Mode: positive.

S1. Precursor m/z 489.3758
mz 85.1002; RelativeIntensity 81; id C6H13+
mz 128.1157; RelativeIntensity 76
mz 151.0750; RelativeIntensity 102; id C9H11O2+
mz 167.1768; RelativeIntensity 74; id C12H23+
mz 177.1103; RelativeIntensity 95
mz 218.1275; RelativeIntensity 72
mz 310.2534; RelativeIntensity 102
mz 311.2219; RelativeIntensity 76
mz 311.2629; RelativeIntensity 146
mz 311.2921; RelativeIntensity 999; id C20H39O2+
mz 312.2703; RelativeIntensity 165
mz 312.2901; RelativeIntensity 182
mz 363.3099; RelativeIntensity 66; id C20H43O5+
mz 487.3611; RelativeIntensity 74
Annotation: Ion formula C27H53O7+; adduct and structure open. A better scan would help confirm this. Estimated probability 0.95. It comes off at 509 s.

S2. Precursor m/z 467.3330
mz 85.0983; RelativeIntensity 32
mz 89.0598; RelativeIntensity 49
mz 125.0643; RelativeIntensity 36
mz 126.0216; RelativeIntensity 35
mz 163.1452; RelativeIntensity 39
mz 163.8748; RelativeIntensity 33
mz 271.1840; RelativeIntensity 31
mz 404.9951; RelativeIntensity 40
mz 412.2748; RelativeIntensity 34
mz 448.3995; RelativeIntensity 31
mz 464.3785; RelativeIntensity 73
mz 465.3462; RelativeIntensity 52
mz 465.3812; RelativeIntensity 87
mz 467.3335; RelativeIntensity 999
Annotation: Ion formula probably C27H47O6+. A better scan would help confirm this. It comes off at 510 s.

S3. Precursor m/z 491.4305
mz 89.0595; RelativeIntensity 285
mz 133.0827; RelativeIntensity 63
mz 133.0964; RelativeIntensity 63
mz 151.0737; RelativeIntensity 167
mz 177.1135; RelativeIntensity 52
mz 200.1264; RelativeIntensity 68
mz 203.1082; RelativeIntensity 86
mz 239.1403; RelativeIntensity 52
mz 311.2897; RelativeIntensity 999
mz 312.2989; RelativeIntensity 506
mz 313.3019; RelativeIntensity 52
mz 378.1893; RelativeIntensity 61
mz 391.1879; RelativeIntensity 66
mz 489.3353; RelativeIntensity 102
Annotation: Ion formula C28H59O6+; adduct and structure open. A better scan would help confirm this. It comes off at 510 s.

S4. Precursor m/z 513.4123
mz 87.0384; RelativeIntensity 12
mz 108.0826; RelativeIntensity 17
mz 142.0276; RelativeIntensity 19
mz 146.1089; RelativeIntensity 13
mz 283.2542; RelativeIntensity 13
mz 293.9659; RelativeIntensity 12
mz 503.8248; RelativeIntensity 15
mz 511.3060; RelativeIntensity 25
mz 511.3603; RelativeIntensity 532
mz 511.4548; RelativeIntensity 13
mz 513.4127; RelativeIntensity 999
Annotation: Ion formula C28H58NaO6+; adduct and structure open. This ion alone may not settle the call. It comes off at 511 s.

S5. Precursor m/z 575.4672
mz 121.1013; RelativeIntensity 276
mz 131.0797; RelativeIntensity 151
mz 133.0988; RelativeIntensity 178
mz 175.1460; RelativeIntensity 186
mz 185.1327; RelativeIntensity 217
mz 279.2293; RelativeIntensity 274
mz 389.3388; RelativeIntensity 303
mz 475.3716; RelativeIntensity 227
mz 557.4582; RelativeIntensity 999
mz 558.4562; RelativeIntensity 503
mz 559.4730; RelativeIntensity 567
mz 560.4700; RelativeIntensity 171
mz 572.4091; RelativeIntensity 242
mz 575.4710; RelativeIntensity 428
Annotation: Ion formula probably C36H63O5+. A better scan would help confirm this. It comes off at 511 s.

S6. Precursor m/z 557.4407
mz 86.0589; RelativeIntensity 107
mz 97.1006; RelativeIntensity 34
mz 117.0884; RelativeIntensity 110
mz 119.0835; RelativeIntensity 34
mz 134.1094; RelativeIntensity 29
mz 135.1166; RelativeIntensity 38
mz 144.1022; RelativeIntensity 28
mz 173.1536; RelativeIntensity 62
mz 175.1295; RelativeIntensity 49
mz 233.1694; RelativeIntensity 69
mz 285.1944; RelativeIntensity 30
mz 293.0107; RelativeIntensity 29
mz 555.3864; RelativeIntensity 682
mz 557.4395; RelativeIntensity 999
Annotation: Ion formula probably C30H62NaO7+. This ion alone may not settle the call. It comes off at 511 s.

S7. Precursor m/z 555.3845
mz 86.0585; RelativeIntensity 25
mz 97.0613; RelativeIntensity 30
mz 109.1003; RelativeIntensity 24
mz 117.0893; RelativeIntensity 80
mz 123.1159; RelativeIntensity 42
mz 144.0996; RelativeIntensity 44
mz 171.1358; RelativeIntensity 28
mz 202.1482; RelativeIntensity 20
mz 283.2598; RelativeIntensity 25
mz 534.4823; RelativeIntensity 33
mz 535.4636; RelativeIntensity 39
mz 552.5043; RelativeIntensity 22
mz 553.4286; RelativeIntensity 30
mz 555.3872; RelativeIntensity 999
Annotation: Ion formula C29H56NaO8+; adduct and structure open. This ion alone may not settle the call. It comes off at 511 s.

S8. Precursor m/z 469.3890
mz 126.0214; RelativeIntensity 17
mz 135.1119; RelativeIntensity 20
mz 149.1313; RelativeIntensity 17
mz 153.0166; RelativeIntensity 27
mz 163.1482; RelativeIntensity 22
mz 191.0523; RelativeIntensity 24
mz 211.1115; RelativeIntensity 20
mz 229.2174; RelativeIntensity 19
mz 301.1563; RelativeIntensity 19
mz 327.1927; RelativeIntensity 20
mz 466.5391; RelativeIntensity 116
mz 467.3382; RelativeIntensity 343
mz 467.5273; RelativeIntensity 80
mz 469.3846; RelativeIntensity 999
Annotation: Ion formula probably C26H54NaO5+. This ion alone may not settle the call. It comes off at 512 s.

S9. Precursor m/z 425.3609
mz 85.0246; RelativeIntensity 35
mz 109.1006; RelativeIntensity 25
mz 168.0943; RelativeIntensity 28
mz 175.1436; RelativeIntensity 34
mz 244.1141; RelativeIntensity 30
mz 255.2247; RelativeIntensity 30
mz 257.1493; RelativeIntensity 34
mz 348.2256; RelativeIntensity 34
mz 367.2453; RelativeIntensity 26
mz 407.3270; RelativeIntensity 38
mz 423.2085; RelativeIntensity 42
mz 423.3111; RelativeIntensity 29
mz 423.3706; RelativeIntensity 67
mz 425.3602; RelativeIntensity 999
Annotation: Ion formula probably C26H49O4+. A better scan would help confirm this. It comes off at 513 s.

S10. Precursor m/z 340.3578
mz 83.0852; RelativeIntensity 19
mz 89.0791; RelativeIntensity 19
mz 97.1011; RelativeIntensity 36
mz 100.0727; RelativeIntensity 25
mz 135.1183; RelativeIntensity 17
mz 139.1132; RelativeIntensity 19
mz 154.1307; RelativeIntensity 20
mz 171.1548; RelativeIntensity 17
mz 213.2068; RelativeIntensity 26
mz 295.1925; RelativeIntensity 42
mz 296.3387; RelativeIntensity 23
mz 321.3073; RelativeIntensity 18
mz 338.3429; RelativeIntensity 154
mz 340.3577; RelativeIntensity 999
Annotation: Ion formula C22H46NO+; adduct and structure open. A better scan would help confirm this. It comes off at 513 s.

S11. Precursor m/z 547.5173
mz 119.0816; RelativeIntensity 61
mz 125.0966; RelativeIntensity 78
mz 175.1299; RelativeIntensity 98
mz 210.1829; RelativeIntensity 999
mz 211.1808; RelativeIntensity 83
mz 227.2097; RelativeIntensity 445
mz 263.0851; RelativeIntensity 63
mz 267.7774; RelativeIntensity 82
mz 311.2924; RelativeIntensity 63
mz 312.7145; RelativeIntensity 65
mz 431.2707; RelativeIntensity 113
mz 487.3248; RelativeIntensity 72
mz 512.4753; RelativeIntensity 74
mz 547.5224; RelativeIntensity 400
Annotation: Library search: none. Ranked ion formulas (unconfirmed): C35H67N2O2+ 0.46. Fragments with one fitting formula: 125.0966 C8H13O+. It comes off at 514 s.

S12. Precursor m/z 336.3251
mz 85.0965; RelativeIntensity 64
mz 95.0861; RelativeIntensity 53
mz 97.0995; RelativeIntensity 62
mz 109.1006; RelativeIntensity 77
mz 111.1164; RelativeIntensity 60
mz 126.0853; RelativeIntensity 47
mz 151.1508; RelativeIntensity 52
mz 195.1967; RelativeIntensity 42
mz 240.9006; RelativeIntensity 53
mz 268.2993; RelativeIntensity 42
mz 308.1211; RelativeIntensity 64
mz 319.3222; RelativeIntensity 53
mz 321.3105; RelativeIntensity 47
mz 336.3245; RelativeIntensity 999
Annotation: Ion formula probably C22H42NO+. A better scan would help confirm this. It comes off at 517 s.

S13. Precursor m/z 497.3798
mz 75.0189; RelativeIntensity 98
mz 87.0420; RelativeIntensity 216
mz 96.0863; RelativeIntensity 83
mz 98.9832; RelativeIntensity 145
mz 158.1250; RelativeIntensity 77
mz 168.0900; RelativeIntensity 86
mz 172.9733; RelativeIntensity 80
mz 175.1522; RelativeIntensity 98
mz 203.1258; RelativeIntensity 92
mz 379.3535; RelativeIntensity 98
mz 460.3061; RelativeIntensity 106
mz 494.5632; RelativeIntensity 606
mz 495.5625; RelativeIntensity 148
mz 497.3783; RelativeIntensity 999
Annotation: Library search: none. No confident formula. Fragments with one fitting formula: 87.0420 C4H7O2+. It comes off at 518 s.

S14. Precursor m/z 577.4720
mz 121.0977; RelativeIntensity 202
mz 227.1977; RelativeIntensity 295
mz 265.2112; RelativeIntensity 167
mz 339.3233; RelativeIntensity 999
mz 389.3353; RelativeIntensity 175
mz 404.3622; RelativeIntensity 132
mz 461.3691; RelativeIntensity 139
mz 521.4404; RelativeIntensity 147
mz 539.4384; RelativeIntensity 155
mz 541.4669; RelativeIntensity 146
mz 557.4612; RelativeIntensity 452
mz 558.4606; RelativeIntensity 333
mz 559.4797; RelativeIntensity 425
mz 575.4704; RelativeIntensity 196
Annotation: Ion formula probably C32H65O8+. A better scan would help confirm this. It comes off at 518 s.

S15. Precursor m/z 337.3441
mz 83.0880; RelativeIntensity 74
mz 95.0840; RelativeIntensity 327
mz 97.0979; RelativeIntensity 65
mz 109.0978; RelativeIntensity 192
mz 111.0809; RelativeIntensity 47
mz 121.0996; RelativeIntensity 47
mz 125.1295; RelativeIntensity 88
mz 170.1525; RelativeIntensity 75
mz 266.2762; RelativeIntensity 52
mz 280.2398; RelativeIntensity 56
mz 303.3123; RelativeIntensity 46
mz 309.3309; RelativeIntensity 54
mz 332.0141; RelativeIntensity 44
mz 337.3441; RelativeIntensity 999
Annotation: Ion formula C23H45O+; adduct and structure open. A better scan would help confirm this. It comes off at 519 s.

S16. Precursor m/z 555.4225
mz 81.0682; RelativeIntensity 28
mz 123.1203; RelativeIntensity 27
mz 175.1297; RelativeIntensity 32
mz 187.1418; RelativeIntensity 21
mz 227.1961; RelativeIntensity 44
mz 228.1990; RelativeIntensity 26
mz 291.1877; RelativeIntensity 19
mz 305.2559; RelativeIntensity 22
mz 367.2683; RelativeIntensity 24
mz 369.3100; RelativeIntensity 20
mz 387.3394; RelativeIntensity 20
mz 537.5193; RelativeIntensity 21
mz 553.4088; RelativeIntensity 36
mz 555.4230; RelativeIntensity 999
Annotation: Ion formula C30H60NaO7+; adduct and structure open. A better scan would help confirm this. It comes off at 519 s.

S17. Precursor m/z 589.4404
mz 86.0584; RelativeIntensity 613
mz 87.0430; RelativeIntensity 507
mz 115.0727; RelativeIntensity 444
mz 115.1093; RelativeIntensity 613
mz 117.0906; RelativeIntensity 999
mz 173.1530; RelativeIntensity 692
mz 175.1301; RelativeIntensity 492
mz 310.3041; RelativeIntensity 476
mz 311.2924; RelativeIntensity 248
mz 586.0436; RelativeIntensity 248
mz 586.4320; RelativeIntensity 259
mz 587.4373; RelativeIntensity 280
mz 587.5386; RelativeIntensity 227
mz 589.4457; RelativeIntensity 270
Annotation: Ion formula probably C36H61O6+. A better scan would help confirm this. It comes off at 519 s.

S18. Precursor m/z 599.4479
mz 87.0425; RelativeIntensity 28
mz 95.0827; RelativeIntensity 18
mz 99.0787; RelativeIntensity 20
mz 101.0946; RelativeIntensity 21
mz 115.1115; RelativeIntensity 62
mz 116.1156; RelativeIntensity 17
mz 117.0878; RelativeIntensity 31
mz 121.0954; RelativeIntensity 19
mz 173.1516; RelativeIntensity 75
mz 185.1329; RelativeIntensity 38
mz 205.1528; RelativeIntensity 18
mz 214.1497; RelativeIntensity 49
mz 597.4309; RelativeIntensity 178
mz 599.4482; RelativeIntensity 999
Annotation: Ion formula probably C32H64NaO8+. A better scan would help confirm this. It comes off at 520 s.

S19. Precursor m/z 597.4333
mz 81.0303; RelativeIntensity 10; id C3H6NaO+
mz 87.0450; RelativeIntensity 10
mz 101.0967; RelativeIntensity 5; id C6H13O+
mz 115.1097; RelativeIntensity 20; id C7H15O+
mz 117.0906; RelativeIntensity 14; id C6H13O2+
mz 173.1521; RelativeIntensity 15; id C10H21O2+
mz 185.1346; RelativeIntensity 8
mz 214.1566; RelativeIntensity 6
mz 231.1962; RelativeIntensity 11
mz 297.2385; RelativeIntensity 7
mz 339.3292; RelativeIntensity 10
mz 595.4960; RelativeIntensity 6
mz 597.4345; RelativeIntensity 999
Annotation: Ion formula probably C32H62NaO8+. This ion alone may not settle the call. Estimated probability 0.88. It comes off at 522 s.

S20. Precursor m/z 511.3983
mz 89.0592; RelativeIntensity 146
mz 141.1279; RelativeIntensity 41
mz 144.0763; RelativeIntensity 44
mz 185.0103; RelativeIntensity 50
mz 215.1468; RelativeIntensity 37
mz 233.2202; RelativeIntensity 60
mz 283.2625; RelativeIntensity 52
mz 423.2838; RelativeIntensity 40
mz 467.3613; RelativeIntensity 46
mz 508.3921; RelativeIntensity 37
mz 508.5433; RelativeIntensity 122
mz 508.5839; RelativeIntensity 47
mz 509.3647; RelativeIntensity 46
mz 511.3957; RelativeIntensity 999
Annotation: Ion formula probably C28H56NaO6+. A better scan would help confirm this. It comes off at 522 s.

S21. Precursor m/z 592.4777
mz 115.1115; RelativeIntensity 259; id C7H15O+
mz 117.0896; RelativeIntensity 687; id C6H13O2+
mz 171.1378; RelativeIntensity 96; id C10H19O2+
mz 173.1537; RelativeIntensity 189; id C10H21O2+
mz 174.1510; RelativeIntensity 104
mz 175.1300; RelativeIntensity 318; id C9H19O3+
mz 199.1684; RelativeIntensity 999; id C12H23O2+
mz 200.1693; RelativeIntensity 150
mz 227.2004; RelativeIntensity 916; id C14H27O2+
mz 228.2055; RelativeIntensity 171
mz 233.1756; RelativeIntensity 175
mz 255.2304; RelativeIntensity 304; id C16H31O2+
mz 310.3126; RelativeIntensity 207
mz 592.4830; RelativeIntensity 493
Annotation: Ion formula probably C32H66NO8+. This ion alone may not settle the call. Estimated probability 0.73. It comes off at 523 s.

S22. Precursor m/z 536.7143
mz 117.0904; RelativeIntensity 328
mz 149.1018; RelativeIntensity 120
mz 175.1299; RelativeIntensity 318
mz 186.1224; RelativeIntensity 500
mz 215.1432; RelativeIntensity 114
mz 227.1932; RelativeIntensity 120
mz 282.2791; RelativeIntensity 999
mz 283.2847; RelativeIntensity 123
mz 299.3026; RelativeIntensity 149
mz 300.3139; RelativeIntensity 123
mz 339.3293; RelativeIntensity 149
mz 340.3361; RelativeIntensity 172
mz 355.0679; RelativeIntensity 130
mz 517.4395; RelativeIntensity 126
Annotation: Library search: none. No confident formula. It comes off at 524 s.

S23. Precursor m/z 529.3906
mz 87.0407; RelativeIntensity 137
mz 115.0731; RelativeIntensity 97; id C6H11O2+
mz 117.0901; RelativeIntensity 999; id C6H13O2+
mz 175.1319; RelativeIntensity 952; id C9H19O3+
mz 224.2332; RelativeIntensity 137
mz 233.1735; RelativeIntensity 265; id C12H25O4+
mz 262.1909; RelativeIntensity 107
mz 291.2154; RelativeIntensity 168; id C15H31O5+
mz 335.2982; RelativeIntensity 121
mz 339.3259; RelativeIntensity 141; id C22H43O2+
mz 349.2512; RelativeIntensity 144
mz 474.6783; RelativeIntensity 124
mz 478.4626; RelativeIntensity 114
mz 511.4908; RelativeIntensity 107
Annotation: Ion formula probably C33H53O5+. A better scan would help confirm this. Estimated probability 0.79. It comes off at 524 s.

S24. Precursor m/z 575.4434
mz 86.0575; RelativeIntensity 94
mz 147.1132; RelativeIntensity 103
mz 171.1359; RelativeIntensity 359; id C10H19O2+
mz 199.1677; RelativeIntensity 850; id C12H23O2+
mz 200.1696; RelativeIntensity 122
mz 227.1982; RelativeIntensity 999; id C14H27O2+
mz 255.2288; RelativeIntensity 350; id C16H31O2+
mz 279.2257; RelativeIntensity 115; id C18H31O2+
mz 305.2449; RelativeIntensity 101; id C20H33O2+
mz 389.3442; RelativeIntensity 131
mz 541.4650; RelativeIntensity 107
mz 557.4641; RelativeIntensity 120
mz 558.4607; RelativeIntensity 86
mz 559.4661; RelativeIntensity 216
Annotation: Ion formula probably C32H63O8+. A better scan would help confirm this. Estimated probability 0.80. It comes off at 524 s.
Possible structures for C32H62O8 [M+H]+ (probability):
CCCCCCCCCCCC(=O)OCCOCCOCCOCCOCCOC(=O)CCCCCCCCC (11%)
1-(O-Glucopyranosyl)-3-keto-25R-hexacosanol, CC(O)CCCCCCCCCCCCCCCCCCCCCC(=O)CCOC1OC(CO)C(O)C(O)C1O (5%)
not listed (84%)

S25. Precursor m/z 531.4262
mz 115.0721; RelativeIntensity 190
mz 117.0544; RelativeIntensity 116; id C5H9O3+
mz 117.0923; RelativeIntensity 223
mz 171.1373; RelativeIntensity 448; id C10H19O2+
mz 175.1322; RelativeIntensity 152; id C9H19O3+
mz 199.1684; RelativeIntensity 559; id C12H23O2+
mz 227.1984; RelativeIntensity 999; id C14H27O2+
mz 228.2060; RelativeIntensity 255
mz 233.1621; RelativeIntensity 99
mz 255.2312; RelativeIntensity 432; id C16H31O2+
mz 365.3503; RelativeIntensity 89
mz 510.4887; RelativeIntensity 167
mz 528.4813; RelativeIntensity 116
mz 528.5129; RelativeIntensity 157
Annotation: Ion formula C30H59O7+; adduct and structure open. A better scan would help confirm this. Estimated probability 0.94. It comes off at 527 s.

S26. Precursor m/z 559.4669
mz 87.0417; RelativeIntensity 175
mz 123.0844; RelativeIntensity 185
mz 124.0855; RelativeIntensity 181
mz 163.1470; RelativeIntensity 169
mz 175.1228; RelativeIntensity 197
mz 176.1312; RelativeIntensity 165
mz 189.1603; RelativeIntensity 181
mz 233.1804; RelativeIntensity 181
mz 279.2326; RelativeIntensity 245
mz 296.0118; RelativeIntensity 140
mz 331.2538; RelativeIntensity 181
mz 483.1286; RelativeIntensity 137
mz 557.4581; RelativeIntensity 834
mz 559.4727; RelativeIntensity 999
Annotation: Ion formula probably C36H63O4+. A better scan would help confirm this. It comes off at 528 s.

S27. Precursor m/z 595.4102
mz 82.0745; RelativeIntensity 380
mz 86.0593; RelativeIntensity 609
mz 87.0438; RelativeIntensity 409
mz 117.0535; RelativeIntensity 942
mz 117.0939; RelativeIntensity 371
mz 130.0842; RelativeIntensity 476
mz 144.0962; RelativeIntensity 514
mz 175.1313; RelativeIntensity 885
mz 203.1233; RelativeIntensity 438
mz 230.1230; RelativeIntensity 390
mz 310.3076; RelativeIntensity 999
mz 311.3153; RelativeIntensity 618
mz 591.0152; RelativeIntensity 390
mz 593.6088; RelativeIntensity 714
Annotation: Ion formula probably C36H60KO4+. This ion alone may not settle the call. Much of the strong signal is not assigned to this ion. It comes off at 528 s.

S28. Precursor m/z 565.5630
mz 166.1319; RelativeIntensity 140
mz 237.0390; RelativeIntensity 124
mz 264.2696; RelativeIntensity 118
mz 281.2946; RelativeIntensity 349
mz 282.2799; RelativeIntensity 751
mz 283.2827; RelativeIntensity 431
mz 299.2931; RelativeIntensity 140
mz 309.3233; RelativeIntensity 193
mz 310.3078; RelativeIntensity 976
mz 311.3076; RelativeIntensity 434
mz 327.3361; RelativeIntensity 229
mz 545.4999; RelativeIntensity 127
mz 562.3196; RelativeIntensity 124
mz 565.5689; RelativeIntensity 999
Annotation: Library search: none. No confident formula. It comes off at 529 s.

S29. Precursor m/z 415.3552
mz 119.0837; RelativeIntensity 115; id C9H11+
mz 125.0988; RelativeIntensity 91
mz 135.0729; RelativeIntensity 124
mz 139.1485; RelativeIntensity 106
mz 151.0722; RelativeIntensity 999; id C9H11O2+
mz 163.1093; RelativeIntensity 75; id C11H15O+
mz 165.0887; RelativeIntensity 139; id C10H13O2+
mz 175.1093; RelativeIntensity 78; id C12H15O+
mz 175.1415; RelativeIntensity 103
mz 177.0931; RelativeIntensity 447
mz 201.1272; RelativeIntensity 91; id C14H17O+
mz 235.1894; RelativeIntensity 106
mz 283.2608; RelativeIntensity 85; id C18H35O2+
mz 415.3542; RelativeIntensity 290; id precursor
Annotation: Ion formula probably C28H47O2+. Estimated probability 0.51. It comes off at 530 s.
Possible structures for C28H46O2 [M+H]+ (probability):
CC(C)=CCCC(C)CCCC(C)CCCC1(C)CCc2cc(O)c(C)c(C)c2O1 (14%)
CC(=CCCC1(C)CCc2cc(O)c(C)c(C)c2O1)CCCC(C)CCCC(C)C (7%)
CC(C)=CCCC(C)CCCC(C)CCCC1(C)CCc2c(C)c(O)cc(C)c2O1 (7%)
CC(=CCCC(C)CCCC1(C)CCc2cc(O)c(C)c(C)c2O1)CCCC(C)C (6%)
CC(=CCCC1(C)CCc2c(C)c(O)cc(C)c2O1)CCCC(C)CCCC(C)C (6%)
not listed (60%)

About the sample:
Organism: Homo sapiens
Instrument: maXis
Study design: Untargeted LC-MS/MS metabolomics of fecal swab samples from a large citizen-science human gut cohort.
Clinical group: unhealthy (not otherwise specified)
Material: feces
Extract: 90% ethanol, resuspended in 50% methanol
Title: AmericanGut3K dataset
Keywords: Fecal
Repository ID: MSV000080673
